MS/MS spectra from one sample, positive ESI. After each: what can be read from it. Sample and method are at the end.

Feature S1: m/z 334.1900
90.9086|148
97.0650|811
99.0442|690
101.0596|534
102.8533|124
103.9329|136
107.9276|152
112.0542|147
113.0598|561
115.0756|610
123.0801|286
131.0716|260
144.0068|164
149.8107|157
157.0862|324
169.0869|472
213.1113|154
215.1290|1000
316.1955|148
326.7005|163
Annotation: By mass alone: 169.0869 C9H13O3+, 157.0862 C8H13O3+, 115.0756 C6H11O2+, 113.0598 C6H9O2+, 99.0442 C5H7O2+, 97.0650 C6H9O+. RT 907 s.

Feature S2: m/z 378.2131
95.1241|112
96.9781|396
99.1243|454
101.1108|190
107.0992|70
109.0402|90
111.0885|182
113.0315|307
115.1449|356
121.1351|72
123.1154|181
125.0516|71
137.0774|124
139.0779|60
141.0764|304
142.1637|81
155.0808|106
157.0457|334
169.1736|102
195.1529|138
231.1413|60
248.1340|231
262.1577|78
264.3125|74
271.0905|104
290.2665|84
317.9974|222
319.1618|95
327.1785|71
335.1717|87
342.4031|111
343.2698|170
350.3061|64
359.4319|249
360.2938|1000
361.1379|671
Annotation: By mass alone: 109.0402 C5H5N2O+. RT 904 s.

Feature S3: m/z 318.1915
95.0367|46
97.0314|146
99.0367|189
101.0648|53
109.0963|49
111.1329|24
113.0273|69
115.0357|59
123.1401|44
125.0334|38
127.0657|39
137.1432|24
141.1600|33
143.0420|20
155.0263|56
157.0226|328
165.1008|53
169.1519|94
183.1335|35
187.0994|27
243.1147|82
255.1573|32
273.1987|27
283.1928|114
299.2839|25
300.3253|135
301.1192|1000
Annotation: Composition C15H28NO6+; not identified further. A better scan would help confirm this. Much of the strong signal is not assigned to this ion. RT 862 s.

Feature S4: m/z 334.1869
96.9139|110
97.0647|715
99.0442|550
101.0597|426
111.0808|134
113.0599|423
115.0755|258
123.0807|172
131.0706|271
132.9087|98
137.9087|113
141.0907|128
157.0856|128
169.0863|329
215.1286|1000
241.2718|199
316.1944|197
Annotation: Ion formula probably C15H28NO7+. The call may need more than this one scan. Estimated probability 0.79. RT 885 s.
Annotated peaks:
97.0647 = C6H9O+
99.0442 = C5H7O2+
101.0597 = C5H9O2+
111.0808 = C7H11O+
113.0599 = C6H9O2+
115.0755 = C6H11O2+
123.0807 = C8H11O+
131.0706 = C6H11O3+
141.0907 = C8H13O2+
157.0856 = C8H13O3+
169.0863 = C9H13O3+
215.1286 = C11H19O4+

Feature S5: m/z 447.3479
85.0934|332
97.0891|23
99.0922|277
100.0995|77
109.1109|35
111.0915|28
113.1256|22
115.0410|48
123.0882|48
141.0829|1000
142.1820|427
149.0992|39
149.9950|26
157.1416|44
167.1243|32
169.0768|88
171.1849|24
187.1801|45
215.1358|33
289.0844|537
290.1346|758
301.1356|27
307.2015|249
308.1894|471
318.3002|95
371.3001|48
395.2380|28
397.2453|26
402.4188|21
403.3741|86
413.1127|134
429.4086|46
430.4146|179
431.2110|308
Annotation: Ion formula probably C28H47O4+. A better scan would help confirm this. Much of the strong signal is not assigned to this ion. RT 914 s.

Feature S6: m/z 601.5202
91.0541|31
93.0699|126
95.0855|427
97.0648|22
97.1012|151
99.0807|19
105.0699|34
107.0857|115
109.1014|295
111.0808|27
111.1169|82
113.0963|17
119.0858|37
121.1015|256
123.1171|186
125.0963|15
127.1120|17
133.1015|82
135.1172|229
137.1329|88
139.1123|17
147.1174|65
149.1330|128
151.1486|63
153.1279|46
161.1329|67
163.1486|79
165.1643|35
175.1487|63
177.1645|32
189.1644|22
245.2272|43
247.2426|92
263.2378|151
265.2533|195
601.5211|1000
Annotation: C39H69O4+; most likely C39H70O5 as [M+H-H2O]+. No structure assigned. Estimated probability 0.84. RT 916 s.
Annotated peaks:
91.0541 = C7H7+
93.0699 = C7H9+
95.0855 = C7H11+
97.0648 = C6H9O+
97.1012 = C7H13+
99.0807 = C6H11O+
105.0699 = C8H9+
107.0857 = C8H11+
109.1014 = C8H13+
111.0808 = C7H11O+
111.1169 = C8H15+
119.0858 = C9H11+
121.1015 = C9H13+
123.1171 = C9H15+
127.1120 = C8H15O+
133.1015 = C10H13+
135.1172 = C10H15+
137.1329 = C10H17+
147.1174 = C11H15+
149.1330 = C11H17+
151.1486 = C11H19+
153.1279 = C10H17O+
161.1329 = C12H17+
163.1486 = C12H19+
165.1643 = C12H21+
175.1487 = C13H19+
177.1645 = C13H21+
189.1644 = C14H21+
245.2272 = C18H29+
247.2426 = C18H31+
263.2378 = C18H31O+
265.2533 = C18H33O+
601.5211 = C39H69O4+ precursor

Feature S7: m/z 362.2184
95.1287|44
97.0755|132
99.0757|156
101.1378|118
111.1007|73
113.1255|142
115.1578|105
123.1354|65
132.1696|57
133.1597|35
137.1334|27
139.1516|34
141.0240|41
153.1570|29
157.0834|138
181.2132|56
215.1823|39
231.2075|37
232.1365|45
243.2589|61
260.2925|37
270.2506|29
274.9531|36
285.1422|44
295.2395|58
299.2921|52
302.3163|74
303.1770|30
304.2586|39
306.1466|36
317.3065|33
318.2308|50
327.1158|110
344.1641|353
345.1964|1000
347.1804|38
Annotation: Composition C17H32NO7+; not identified further. A better scan would help confirm this. RT 861 s.

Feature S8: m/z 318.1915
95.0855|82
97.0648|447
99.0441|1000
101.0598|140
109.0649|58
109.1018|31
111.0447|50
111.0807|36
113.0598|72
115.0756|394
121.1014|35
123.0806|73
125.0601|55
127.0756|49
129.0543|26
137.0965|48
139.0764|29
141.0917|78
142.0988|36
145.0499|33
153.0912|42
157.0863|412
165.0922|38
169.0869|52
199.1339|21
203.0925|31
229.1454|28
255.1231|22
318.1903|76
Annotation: C15H28NO6+; most likely C15H24O6 as [M+NH4]+. No structure assigned. Estimated probability 0.87. RT 862 s.
Annotated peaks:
95.0855 = C7H11+
97.0648 = C6H9O+
99.0441 = C5H7O2+
101.0598 = C5H9O2+
109.0649 = C7H9O+
111.0447 = C6H7O2+
113.0598 = C6H9O2+
115.0756 = C6H11O2+
123.0806 = C8H11O+
125.0601 = C7H9O2+
127.0756 = C7H11O2+
137.0965 = C9H13O+
141.0917 = C8H13O2+
153.0912 = C9H13O2+
157.0863 = C8H13O3+
169.0869 = C9H13O3+
318.1903 = C15H28NO6+ precursor
Structure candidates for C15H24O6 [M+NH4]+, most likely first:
CC=COC1C(C2COC(C)(C)O2)OC2OC(C)(C)OC21 (0.11)
other (0.89)

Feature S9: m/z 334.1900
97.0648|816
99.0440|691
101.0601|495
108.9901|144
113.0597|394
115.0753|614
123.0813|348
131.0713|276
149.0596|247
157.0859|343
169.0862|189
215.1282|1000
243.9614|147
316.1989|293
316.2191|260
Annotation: By mass alone: 131.0713 C6H11O3+, 123.0813 C8H11O+, 113.0597 C6H9O2+, 101.0601 C5H9O2+, 97.0648 C6H9O+. RT 895 s.

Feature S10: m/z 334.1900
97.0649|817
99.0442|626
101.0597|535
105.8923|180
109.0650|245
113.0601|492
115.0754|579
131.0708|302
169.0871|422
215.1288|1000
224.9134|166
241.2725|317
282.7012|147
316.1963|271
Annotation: By mass alone: 131.0708 C6H11O3+, 115.0754 C6H11O2+, 113.0601 C6H9O2+, 109.0650 C7H9O+, 99.0442 C5H7O2+, 97.0649 C6H9O+. RT 874 s.

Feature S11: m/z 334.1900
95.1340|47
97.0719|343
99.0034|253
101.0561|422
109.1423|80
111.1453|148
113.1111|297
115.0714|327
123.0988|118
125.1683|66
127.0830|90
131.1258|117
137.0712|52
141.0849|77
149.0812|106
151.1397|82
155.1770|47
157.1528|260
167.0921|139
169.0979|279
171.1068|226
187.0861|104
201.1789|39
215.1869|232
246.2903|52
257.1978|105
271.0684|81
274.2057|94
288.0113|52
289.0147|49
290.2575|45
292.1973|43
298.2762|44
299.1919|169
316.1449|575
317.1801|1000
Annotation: By mass alone: 169.0979 C8H13N2O2+, 137.0712 C7H9N2O+. RT 908 s.

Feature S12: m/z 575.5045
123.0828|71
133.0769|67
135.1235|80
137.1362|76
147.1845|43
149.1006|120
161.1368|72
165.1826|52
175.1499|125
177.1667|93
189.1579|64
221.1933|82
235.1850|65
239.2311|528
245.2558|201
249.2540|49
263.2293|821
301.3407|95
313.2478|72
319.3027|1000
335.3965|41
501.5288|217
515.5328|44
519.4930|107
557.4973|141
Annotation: Ion formula probably C37H67O4+. RT 912 s.

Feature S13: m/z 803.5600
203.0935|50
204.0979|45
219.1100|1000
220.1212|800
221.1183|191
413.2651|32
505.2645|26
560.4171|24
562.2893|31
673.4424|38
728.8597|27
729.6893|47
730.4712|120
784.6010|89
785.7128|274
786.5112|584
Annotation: Tentatively Irganox 3114, CC(C)(C)c1cc(Cn2c(=O)n(Cc3cc(C(C)(C)C)c(O)c(C(C)(C)C)c3)c(=O)n(Cc3cc(C(C)(C)C)c(O)c(C(C)(C)C)c3)c2=O)cc(C(C)(C)C)c1O or a related isomer (C48H69N3O6, [M+NH4]+). The selected precursor is its M+2 isotope peak. Estimated probability 0.57. RT 867 s.

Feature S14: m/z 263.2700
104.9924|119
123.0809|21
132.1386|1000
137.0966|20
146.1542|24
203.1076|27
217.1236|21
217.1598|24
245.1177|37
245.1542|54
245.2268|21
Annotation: Ion formula probably C14H35N2O2+. Estimated probability 0.74. RT 896 s.
Annotated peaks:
132.1386 = C7H18NO+

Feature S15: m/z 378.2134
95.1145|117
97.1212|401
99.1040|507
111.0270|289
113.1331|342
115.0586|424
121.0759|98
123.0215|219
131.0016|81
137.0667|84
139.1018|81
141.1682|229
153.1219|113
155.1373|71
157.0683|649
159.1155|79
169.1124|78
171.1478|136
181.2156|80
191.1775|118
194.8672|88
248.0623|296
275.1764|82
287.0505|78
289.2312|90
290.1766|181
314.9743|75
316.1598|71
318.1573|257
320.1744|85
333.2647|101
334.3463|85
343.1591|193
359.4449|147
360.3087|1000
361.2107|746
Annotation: By mass alone: 121.0759 C7H9N2+, 113.1331 C8H17+. RT 913 s.

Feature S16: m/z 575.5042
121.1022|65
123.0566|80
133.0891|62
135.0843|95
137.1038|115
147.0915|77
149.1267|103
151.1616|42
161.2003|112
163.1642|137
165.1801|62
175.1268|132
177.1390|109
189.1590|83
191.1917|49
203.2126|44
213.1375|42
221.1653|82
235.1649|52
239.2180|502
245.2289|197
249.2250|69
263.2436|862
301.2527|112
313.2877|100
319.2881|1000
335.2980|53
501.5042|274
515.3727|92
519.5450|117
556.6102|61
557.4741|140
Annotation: Ion formula probably C37H67O4+. RT 906 s.

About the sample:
Organism: Homo sapiens
MS platform: LTQ Velos ETD
Preparation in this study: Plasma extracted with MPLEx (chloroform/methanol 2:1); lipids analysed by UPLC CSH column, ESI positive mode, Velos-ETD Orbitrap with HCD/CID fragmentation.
Method: LC-MS/MS lipidomics, positive mode
Material: blood plasma
Dataset: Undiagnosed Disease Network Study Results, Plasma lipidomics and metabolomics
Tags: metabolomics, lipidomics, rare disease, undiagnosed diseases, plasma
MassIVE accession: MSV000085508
